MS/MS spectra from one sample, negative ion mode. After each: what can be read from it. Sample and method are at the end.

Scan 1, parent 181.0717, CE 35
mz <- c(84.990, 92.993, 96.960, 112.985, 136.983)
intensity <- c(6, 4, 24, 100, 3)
Tentative composition C6H13O6-. Much of the strong signal is not assigned to this ion. The spectrum may be mixed. tR 32 s.

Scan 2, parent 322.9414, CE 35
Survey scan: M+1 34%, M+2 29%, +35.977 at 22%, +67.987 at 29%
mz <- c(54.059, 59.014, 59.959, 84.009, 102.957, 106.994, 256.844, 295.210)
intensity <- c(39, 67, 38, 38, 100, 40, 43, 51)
Reads as inorganic or metal-containing ion. This scan alone may not settle the call. Confidence 0.78. tR 33 s.

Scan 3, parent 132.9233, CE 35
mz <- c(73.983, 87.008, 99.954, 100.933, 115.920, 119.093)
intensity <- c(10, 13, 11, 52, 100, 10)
Reads as inorganic or metal-containing ion. This scan alone may not settle the call. Confidence 0.78. tR 33 s.

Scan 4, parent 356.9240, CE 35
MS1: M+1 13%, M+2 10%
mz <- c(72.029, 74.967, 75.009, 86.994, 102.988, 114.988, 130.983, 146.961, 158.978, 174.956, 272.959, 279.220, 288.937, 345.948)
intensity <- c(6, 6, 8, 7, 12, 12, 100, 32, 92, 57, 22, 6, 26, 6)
Reads as inorganic or metal-containing ion. Confidence 0.80. tR 33 s.

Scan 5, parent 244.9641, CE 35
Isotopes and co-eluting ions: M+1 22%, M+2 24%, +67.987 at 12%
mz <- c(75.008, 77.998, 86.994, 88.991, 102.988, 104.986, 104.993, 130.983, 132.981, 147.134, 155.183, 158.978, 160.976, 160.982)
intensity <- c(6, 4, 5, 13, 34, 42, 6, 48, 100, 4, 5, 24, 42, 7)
Reads as inorganic or metal-containing ion. Confidence 0.80. tR 33 s.

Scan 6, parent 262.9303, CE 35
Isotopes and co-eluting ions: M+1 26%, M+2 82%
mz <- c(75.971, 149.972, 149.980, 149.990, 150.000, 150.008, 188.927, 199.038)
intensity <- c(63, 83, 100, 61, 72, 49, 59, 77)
Reads as inorganic or metal-containing ion. This scan alone may not settle the call. Confidence 0.78. tR 33 s.

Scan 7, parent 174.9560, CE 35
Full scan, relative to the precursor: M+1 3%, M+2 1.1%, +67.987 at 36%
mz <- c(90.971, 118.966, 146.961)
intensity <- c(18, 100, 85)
Likely calcium adduct ion: CaC3H3O6-. Confidence 0.89. tR 34 s.

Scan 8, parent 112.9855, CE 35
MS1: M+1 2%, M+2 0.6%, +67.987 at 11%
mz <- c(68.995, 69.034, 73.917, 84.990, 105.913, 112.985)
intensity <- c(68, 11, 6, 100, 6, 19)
annotation <- c("CF3- (CO2 lost)", NA, NA, "CF3O- (CO lost)", NA, "precursor")
Likely Trifluoroacetic acid, O=C(O)C(F)(F)F (C2HF3O2, [M-H]-). Confidence 0.75. tR 34 s.
Structure candidates for C2HF3O2 [M-H]-, most likely first: Trifluoroacetic acid, O=C(O)C(F)(F)F, p=0.75; something else, p=0.25

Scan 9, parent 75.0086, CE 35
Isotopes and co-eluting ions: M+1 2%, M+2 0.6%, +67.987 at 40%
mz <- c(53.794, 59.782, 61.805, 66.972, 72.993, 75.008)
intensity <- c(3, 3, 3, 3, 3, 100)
Ion formula C2H3O3-; adduct and structure open. This scan alone may not settle the call. tR 34 s.

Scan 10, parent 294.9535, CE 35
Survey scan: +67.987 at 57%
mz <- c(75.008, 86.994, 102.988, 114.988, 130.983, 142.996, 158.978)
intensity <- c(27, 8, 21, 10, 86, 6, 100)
Reads as inorganic or metal-containing ion. Confidence 0.80. tR 34 s.

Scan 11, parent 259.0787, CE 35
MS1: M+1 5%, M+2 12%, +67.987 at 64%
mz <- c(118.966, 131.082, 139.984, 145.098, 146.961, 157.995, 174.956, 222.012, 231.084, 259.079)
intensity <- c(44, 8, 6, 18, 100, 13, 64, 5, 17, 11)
Mass differences fit CO to 231.084. tR 34 s.

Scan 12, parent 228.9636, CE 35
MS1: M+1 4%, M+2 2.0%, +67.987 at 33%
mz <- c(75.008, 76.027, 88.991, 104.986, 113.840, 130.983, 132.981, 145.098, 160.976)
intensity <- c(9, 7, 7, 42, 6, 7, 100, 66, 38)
Reads as inorganic or metal-containing ion. Confidence 0.80. tR 34 s.

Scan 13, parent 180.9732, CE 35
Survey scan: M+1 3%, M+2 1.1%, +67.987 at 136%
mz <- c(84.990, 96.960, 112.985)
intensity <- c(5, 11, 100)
annotation <- c("CF3O- (C2HNaO3 lost)", NA, "C2F3O2- (CHNaO2 lost)")
Likely Trifluoroacetic acid, O=C(O)C(F)(F)F (C2HF3O2, [M-H+HCOONa]-). Class: Carboxylic acids and derivatives. Another ion of the same compound would help confirm this. Confidence 0.77. tR 35 s.

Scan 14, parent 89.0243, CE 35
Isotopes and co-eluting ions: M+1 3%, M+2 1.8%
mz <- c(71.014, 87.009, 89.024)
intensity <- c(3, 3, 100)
annotation <- c("C3H3O2- (H2O lost)", NA, "precursor")
Likely Lactic acid, CC(O)C(=O)O (C3H6O3, [M-H]-). This scan alone may not settle the call. Confidence 0.78. tR 35 s.
Structure candidates for C3H6O3 [M-H]-, most likely first: Lactic acid, CC(O)C(=O)O, p=0.78; Dihydroxyacetone, O=C(CO)CO, p=0.05; something else, p=0.17

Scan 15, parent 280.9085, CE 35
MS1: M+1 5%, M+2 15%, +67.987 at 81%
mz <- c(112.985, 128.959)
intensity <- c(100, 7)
Likely salt cluster ion: C4H4O8NaK2-. Confidence 0.94. tR 36 s.

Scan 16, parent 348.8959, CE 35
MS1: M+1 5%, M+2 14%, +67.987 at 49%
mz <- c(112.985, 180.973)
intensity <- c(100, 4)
Likely salt cluster ion: C5H3O8F3NaK2-. Confidence 0.91. tR 36 s.

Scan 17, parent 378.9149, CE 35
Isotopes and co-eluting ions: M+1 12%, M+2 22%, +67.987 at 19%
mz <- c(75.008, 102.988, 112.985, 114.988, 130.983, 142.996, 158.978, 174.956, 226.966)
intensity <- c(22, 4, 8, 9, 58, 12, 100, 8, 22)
Reads as inorganic or metal-containing ion. Confidence 0.80. tR 36 s.

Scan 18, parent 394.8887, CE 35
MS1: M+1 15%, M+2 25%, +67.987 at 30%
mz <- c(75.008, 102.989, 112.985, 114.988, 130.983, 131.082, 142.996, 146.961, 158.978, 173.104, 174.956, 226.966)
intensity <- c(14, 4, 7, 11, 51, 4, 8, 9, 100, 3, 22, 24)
Reads as inorganic or metal-containing ion. Confidence 0.80. tR 36 s.

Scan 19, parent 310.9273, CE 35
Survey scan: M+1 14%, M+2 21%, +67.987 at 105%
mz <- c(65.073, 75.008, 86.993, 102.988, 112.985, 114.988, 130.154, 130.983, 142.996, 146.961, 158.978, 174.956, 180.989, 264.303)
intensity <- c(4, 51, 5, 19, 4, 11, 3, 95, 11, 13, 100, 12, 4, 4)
Reads as inorganic or metal-containing ion. Confidence 0.80. tR 36 s.

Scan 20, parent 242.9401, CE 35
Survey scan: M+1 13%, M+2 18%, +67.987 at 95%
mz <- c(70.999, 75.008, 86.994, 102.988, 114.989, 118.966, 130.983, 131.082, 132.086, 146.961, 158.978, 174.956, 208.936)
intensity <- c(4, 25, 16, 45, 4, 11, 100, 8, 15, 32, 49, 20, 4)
Reads as inorganic or metal-containing ion. Confidence 0.80. tR 36 s.

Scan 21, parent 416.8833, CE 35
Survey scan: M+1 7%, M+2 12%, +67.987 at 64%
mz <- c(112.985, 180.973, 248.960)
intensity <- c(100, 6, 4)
Likely salt cluster ion: C6H6O12Na3K2-. Confidence 0.88. tR 36 s.

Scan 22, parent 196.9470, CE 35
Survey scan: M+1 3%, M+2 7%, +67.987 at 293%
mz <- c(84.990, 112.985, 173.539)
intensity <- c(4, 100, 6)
Likely salt cluster ion: C3H3O6NaK-. Confidence 0.97. tR 36 s.

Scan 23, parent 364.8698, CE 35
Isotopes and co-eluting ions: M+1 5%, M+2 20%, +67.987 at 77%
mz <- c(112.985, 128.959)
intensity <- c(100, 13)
Reads as inorganic or metal-containing ion. This scan alone may not settle the call. Confidence 0.78. tR 36 s.

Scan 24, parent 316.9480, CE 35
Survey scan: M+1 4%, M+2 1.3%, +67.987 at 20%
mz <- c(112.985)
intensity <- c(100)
Reads as inorganic or metal-containing ion. Confidence 0.65. tR 36 s.

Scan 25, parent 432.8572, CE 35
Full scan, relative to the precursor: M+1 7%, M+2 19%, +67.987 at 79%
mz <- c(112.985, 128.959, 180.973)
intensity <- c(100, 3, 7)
Reads as inorganic or metal-containing ion. Confidence 0.80. tR 37 s.

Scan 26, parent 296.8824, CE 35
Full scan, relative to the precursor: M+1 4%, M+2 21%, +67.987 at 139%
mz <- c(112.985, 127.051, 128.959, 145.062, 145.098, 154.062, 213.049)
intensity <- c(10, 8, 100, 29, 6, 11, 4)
No annotation. tR 37 s.

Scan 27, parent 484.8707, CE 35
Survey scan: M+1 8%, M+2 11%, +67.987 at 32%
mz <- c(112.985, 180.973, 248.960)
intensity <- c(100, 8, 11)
Likely salt cluster ion: C7H7O14Na4K2-. Confidence 0.78. tR 37 s.

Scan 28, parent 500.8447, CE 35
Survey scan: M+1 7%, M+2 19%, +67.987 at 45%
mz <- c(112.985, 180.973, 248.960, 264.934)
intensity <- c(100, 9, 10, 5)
Reads as inorganic or metal-containing ion. Confidence 0.80. tR 37 s.

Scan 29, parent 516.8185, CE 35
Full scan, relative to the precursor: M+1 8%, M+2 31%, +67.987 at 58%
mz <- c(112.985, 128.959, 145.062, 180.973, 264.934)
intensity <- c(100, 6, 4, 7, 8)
Reads as inorganic or metal-containing ion. Confidence 0.80. tR 37 s.

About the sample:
Source: Homo sapiens
Acquired on: Thermo Fusion Tribrid Orbitrap
Study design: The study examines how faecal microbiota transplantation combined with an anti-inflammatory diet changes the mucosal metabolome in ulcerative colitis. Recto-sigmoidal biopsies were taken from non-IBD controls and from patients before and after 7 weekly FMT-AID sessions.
Run details: material: colon biopsy; clinical group: non-IBD control; treatment: none (non-IBD control); factor: Control; chromatography: Reversed phase; ACQUITY UPLC CSH C18 (100 x 1 mm, 1.7 um)
Title: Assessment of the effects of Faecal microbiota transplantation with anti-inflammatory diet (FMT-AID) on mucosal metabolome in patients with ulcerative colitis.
